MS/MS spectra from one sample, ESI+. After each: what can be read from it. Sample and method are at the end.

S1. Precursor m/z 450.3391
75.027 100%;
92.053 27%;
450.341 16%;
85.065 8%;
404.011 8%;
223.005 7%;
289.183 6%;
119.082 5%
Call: C27H48NO2S+; most likely C27H47NO2S as [M+H]+. No structure assigned. Class: Steroids and steroid derivatives. This scan alone may not settle the call. tR 6.8 min.
Ranked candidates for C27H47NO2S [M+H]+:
CSCCNC(=O)CCC(C)C1CCC2C3CCC4CC(O)CCC4(C)C3CCC12C (in silico), p=0.17
other, p=0.83

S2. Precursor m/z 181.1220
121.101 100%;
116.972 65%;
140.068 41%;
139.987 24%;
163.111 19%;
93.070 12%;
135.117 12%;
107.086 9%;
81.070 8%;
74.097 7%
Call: Precursor loses H2O to 163.111, CH2O2 to 135.117, C2H4O2 to 121.101. Composition C11H17O2+; not identified further. This scan alone may not settle the call. tR 6.8 min.
Ranked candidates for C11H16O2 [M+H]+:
Dihydroactinidiolide, CC1(C)CCCC2(C)OC(=O)C=C12, p=0.06
O=C1CC2CCCC3CCCC32O1, p=0.05
5,6,7a-trimethyl-3,3a,4,7-tetrahydro-1-benzofuran-2-one, CC1=C(C)CC2(C)OC(=O)CC2C1, p=0.03
other, p=0.86

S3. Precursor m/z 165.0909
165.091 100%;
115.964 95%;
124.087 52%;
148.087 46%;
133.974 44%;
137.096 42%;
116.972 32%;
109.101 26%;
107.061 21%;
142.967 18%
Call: Precursor loses CO to 137.096. Main product ions: 137.096 C9H13O+, 109.101 C8H13+. Tentative composition C10H13O2+. tR 6.9 min.

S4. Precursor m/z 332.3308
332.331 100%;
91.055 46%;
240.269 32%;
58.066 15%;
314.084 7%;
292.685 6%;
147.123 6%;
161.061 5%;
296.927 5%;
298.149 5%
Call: Tentatively dodecyl-[(4-ethylphenyl)methyl]-dimethylazanium, CCCCCCCCCCCC[N+](C)(C)Cc1ccc(CC)cc1 or a related isomer (C23H42N, [M]+). This scan alone may not settle the call. tR 6.9 min.
Ranked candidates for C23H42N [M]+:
dodecyl-[(4-ethylphenyl)methyl]-dimethylazanium, CCCCCCCCCCCC[N+](C)(C)Cc1ccc(CC)cc1, p=0.67
other, p=0.33

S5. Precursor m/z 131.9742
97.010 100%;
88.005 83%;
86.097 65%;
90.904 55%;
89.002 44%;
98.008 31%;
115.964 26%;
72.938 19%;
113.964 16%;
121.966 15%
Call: Precursor loses H2O to 113.964. tR 6.9 min.

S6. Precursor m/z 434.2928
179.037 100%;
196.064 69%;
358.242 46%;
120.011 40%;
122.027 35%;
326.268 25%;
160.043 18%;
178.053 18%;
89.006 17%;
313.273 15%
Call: Assigned ions: 358.242 C19H36NO3S+, 196.064 C6H14NO4S+, 179.037 C6H11O4S+. Tentatively CCCCCCCCCCCCCCCC(=O)NC(CSCC(O)CO)C(=O)O or a related isomer (C22H43NO5S, [M+H]+). Class: Carboxylic acids and derivatives. tR 6.7 min.
Ranked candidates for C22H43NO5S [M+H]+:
CCCCCCCCCCCCCCCC(=O)NC(CSCC(O)CO)C(=O)O, p=0.50
CCCCCCCCCCCCCCCC(=O)NC(CSC(CO)CO)C(=O)O, p=0.09
other, p=0.41

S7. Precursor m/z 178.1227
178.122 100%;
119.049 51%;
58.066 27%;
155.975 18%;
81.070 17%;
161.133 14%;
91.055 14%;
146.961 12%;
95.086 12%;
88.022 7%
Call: Precursor loses C3H9N to 119.049. Fragments: 119.049 C8H7O+, 58.066 C3H8N+. C11H16NO+; most likely C11H16NO as [M]+. No structure assigned. tR 7.2 min.
Ranked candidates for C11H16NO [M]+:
(2-formylphenyl)methyl-trimethylazanium, C[N+](C)(C)Cc1ccccc1C=O, p=0.35
trimethyl(phenacyl)azanium, C[N+](C)(C)CC(=O)c1ccccc1, p=0.14
(3-formylphenyl)methyl-trimethylazanium, C[N+](C)(C)Cc1cccc(C=O)c1, p=0.12
(4-formylphenyl)methyl-trimethylazanium, C[N+](C)(C)Cc1ccc(C=O)cc1, p=0.10
other, p=0.29

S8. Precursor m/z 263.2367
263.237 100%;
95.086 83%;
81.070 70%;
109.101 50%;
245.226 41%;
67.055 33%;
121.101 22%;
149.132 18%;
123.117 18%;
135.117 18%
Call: Precursor loses H2O to 245.226. Fragment formulas: 95.086 C7H11+, 81.070 C6H9+. Composition C18H31O+; not identified further. Class: Fatty Acyls. tR 7.0 min.

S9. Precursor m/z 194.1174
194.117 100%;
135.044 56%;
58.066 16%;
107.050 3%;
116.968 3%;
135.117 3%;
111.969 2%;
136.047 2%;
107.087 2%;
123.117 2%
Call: Precursor loses C3H9N to 135.044. Fragments: 135.044 C8H7O2+, 107.050 C7H7O+, 58.066 C3H8N+. Tentatively (4-carboxyphenyl)methyl-trimethylazanium, C[N+](C)(C)Cc1ccc(C(=O)O)cc1 (C11H16NO2, [M]+). tR 6.9 min.
Ranked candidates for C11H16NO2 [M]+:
(4-carboxyphenyl)methyl-trimethylazanium, C[N+](C)(C)Cc1ccc(C(=O)O)cc1, p=0.57
(3-carboxyphenyl)methyl-trimethylazanium, C[N+](C)(C)Cc1cccc(C(=O)O)c1, p=0.06
other, p=0.37

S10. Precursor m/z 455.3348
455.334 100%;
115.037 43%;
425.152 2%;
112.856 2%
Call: C24H48NaO6+; most likely C24H48O6 as [M+Na]+. No structure assigned. This scan alone may not settle the call. tR 7.0 min.
Ranked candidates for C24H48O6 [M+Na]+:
2-hydroxypropyl 3-(2,3-dihydroxypropoxy)octadecanoate, CCCCCCCCCCCCCCCC(CC(=O)OCC(C)O)OCC(O)CO, p=0.04
CC(C)CCCCCCCCCCCCCCC(=O)OCC(O)COCC(O)CO, p=0.04
other, p=0.92

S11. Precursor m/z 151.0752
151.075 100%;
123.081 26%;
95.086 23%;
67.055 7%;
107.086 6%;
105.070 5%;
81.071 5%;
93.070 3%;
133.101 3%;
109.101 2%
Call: Precursor loses CO to 123.081, CO2 to 107.086, CH2O2 to 105.070. Assigned ions: 123.081 C8H11O+, 107.086 C8H11+, 105.070 C8H9+, 95.086 C7H11+, 81.071 C6H9+, 67.055 C5H7+. C9H11O2+; most likely C9H10O2 as [M+H]+. No structure assigned. tR 6.8 min.
Ranked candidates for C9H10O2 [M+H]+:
2-Ethyl-4-(2-furanyl)-2-propenal, CCC(C=O)=Cc1ccco1, p=0.12
2-methyl-3-(3-methylfuran-2-yl)prop-2-enal, CC(C=O)=Cc1occc1C, p=0.06
other, p=0.82

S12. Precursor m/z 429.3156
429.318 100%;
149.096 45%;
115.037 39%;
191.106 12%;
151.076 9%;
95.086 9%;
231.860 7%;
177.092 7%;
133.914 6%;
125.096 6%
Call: Small ions: 151.076 C9H11O2+, 149.096 C10H13O+, 125.096 C8H13O+, 95.086 C7H11+. tR 6.8 min.

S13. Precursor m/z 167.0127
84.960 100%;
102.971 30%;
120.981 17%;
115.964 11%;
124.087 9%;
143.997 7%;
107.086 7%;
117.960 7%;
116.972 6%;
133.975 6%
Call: Reads as inorganic or metal-containing ion. tR 6.8 min.

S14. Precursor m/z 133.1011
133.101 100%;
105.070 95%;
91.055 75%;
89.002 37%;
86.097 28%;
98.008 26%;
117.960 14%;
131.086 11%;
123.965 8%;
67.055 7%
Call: Precursor loses C2H4 to 105.070, C3H6 to 91.055. Small ions: 131.086 C10H11+, 105.070 C8H9+, 91.055 C7H7+. Possible markers: 91.055 (benzyl or tropylium). tR 7.1 min.

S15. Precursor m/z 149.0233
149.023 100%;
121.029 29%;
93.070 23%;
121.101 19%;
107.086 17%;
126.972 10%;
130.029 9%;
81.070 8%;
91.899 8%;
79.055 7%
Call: Precursor loses CO to 121.029. Tentative composition C8H5O3+. tR 7.0 min.

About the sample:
Source: Rattus norvegicus
Mass spectrometer: Q Exactive
Material: feces
Extract: methanol-water methanol-water (1:1)
Treatment: prebiotic diet (GOS and polydextrose)
Time: time point 4
Sleep: sleep deprivation
Latitude and longitude as deposited: 42.06 N, 87.67 W
Method: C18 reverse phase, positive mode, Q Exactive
Strain: Sprague Dawley
Project: ONR Primary - Stool and Plasma
Tags: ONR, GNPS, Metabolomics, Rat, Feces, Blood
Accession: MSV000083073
